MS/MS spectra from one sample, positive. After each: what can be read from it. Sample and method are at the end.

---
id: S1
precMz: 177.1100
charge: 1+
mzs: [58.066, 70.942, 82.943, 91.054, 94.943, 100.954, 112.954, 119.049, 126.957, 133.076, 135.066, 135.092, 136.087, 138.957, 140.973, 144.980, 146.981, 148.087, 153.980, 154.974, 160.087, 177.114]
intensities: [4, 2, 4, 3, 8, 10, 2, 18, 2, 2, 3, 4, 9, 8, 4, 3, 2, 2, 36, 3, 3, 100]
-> Formula: undetermined. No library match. Eluted at 13.9 min.

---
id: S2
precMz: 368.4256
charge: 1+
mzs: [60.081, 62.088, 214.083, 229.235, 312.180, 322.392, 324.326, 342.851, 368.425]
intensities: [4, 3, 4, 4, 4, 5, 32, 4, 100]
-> Best ion formula, uncertain: C25H54N+. Eluted at 13.9 min.

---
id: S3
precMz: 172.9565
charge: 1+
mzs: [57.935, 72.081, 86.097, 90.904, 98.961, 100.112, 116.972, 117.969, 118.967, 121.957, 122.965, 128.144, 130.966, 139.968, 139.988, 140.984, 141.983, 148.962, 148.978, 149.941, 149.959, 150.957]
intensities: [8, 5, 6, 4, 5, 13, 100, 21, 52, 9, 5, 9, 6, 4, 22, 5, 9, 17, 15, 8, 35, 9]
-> Likely inorganic or metal-containing ion. Eluted at 13.9 min.

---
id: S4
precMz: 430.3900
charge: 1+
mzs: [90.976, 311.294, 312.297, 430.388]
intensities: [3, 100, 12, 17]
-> Best ion formula, uncertain: C25H52NO4+. Eluted at 13.9 min.
Peaks:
430.388: C25H52NO4+ (precursor)
311.294: C20H39O2+
Chance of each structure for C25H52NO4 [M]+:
bis(2-hydroxyethyl)-methyl-(2-octadecanoyloxyethyl)azanium, CCCCCCCCCCCCCCCCCC(=O)OCC[N+](C)(CCO)CCO: 0.27
something else: 0.73

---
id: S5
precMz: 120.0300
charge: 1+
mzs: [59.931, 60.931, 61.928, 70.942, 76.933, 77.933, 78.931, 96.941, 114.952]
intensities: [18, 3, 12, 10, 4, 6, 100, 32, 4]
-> Likely inorganic or metal-containing ion. Eluted at 14.0 min.

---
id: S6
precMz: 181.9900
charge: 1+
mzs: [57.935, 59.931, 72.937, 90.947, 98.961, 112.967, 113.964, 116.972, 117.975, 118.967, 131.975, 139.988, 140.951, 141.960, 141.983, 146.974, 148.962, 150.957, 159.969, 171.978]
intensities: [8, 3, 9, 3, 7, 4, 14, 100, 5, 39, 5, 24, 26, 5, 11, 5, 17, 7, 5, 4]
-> Likely inorganic or metal-containing ion. Eluted at 14.5 min.

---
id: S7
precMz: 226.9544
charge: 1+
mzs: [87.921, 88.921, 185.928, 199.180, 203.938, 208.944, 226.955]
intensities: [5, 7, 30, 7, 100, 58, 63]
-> Likely inorganic or metal-containing ion. Eluted at 16.0 min.

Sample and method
Acquired on: Q Exactive
Run type: blank
Method: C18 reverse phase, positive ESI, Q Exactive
Data set: ABX 3D Mouse Plates 17-21
Keywords: Antibiotics, mouse models
